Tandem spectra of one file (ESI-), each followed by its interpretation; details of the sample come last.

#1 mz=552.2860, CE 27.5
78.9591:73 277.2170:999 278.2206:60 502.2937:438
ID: Tentatively the lipid LPC 18:3 (C26H48NO7P, [M+Cl]-). Estimated probability 0.60.
Peaks:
  277.2170 C18H29O2-

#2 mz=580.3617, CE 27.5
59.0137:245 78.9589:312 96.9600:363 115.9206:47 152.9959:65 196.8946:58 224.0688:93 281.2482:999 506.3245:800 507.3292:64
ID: Tentatively the lipid LPC 18:1 (C26H52NO7P, [M+CH3COO]-). Estimated probability 0.56.
Peaks:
  281.2482 C18H33O2-
  224.0688 C7H15NO5P-
  152.9959 C3H6O5P-
  78.9589 O3P-
  59.0137 C2H3O2-

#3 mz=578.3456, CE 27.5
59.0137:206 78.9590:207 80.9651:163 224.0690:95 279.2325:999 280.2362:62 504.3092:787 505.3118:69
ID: Ion formula probably C28H53NO9P-. Class: Glycerophospholipids. Estimated probability 0.90.
Peaks:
  504.3092 C25H47NO7P- (C3H6O2 lost)
  224.0690 C7H15NO5P-
  78.9590 O3P-
  59.0137 C2H3O2-

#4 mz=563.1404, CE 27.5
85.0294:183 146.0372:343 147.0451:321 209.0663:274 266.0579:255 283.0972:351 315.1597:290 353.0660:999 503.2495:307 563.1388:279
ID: Likely formula C26H28O14 ([M-H]-, ion C26H27O14-). Estimated probability 0.98.
Peaks:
  563.1388 precursor
  283.0972 C17H15O4-
  209.0663 C7H13O7-
  147.0451 C9H7O2-
  146.0372 C9H6O2-•
  85.0294 C4H5O2-

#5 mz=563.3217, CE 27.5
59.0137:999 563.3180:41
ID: Ion formula probably C31H47O9-. Estimated probability 0.73.
Peaks:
  563.3180 precursor
  59.0137 C2H3O2-

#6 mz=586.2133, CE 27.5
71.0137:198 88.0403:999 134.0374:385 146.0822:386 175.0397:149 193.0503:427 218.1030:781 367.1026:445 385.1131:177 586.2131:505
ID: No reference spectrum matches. No confident formula. Fragments with one fitting formula: 146.0822 C6H12NO3-, 88.0403 C3H6NO2-, 71.0137 C3H3O2-.

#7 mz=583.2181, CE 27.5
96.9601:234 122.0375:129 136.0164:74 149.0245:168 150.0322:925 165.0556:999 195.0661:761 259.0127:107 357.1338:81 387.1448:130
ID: Likely formula C31H36O11 ([M-H]-, ion C31H35O11-). Class: Furanoid lignans. Estimated probability 0.98.
Peaks:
  387.1448 C21H23O7-
  195.0661 C10H11O4-
  165.0556 C9H9O3-
  150.0322 C8H6O3-•
  149.0245 C8H5O3-
  122.0375 C7H6O2-•
Candidates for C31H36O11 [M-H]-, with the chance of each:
  Hedyotol C, COc1cc(C(O)C(CO)Oc2c(OC)cc(C3OCC4C(c5ccc(O)c(OC)c5)OCC34)cc2OC)ccc1O (0.08)
  Ficusesquilignan A, COc1cc(C(O)C(CO)Oc2ccc(C3OCC4C(c5cc(OC)c(O)c(OC)c5)OCC34)cc2OC)ccc1O (0.04)
  other (0.88)

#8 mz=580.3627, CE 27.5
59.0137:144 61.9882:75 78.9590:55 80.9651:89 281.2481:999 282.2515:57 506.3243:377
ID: Ion formula C28H55NO9P-; adduct and structure open.

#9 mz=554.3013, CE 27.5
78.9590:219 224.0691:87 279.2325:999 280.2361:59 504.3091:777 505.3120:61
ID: Ion formula probably C26H50ClNO7P-.

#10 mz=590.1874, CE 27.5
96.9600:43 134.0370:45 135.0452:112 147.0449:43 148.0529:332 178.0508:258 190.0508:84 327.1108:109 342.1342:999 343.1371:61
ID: Likely formula C28H33NO13 ([M-H]-, ion C28H32NO13-).

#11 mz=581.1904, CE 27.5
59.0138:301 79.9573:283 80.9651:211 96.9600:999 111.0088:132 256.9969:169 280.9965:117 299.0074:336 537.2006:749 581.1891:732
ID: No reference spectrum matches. No confident formula. Precursor loses CO2 to 537.2006. Fragments with one fitting formula: 111.0088 C5H3O3-, 59.0138 C2H3O2-.

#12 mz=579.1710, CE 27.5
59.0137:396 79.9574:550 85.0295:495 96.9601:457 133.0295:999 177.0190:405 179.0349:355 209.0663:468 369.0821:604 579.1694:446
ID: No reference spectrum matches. No confident formula. Fragments with one fitting formula: 85.0295 C4H5O2-, 59.0137 C2H3O2-.

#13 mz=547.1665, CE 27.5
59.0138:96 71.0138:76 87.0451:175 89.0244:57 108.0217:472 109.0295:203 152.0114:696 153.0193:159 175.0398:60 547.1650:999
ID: Ion formula probably C23H31O15-. Estimated probability 0.89.
Peaks:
  547.1650 precursor
  175.0398 C10H7O3-
  153.0193 C7H5O4-
  152.0114 C7H4O4-•
  109.0295 C6H5O2-
  108.0217 C6H4O2-•
  89.0244 C3H5O3-
  87.0451 C4H7O2-
  71.0138 C3H3O2-
  59.0138 C2H3O2-

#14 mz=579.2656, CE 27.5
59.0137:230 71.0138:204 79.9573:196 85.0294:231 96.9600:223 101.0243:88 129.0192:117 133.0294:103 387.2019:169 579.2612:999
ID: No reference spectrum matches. No confident formula. Fragments with one fitting formula: 101.0243 C4H5O3-, 85.0294 C4H5O2-, 71.0138 C3H3O2-, 59.0137 C2H3O2-.

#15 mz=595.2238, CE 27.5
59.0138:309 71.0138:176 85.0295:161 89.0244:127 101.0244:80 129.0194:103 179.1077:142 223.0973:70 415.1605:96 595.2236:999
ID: Ion formula probably C25H39O16-. Estimated probability 0.55.
Peaks:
  595.2236 precursor
  415.1605 C19H27O10-
  223.0973 C12H15O4-
  179.1077 C11H15O2-
  129.0194 C5H5O4-
  101.0244 C4H5O3-
  89.0244 C3H5O3-
  85.0295 C4H5O2-
  71.0138 C3H3O2-
  59.0138 C2H3O2-

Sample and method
Source given for the study: Bassia scoparia
Acquired on: Q Exactive
Project: Reference metabolome of Bassia scoparia, several tissues, redundant spectra removed
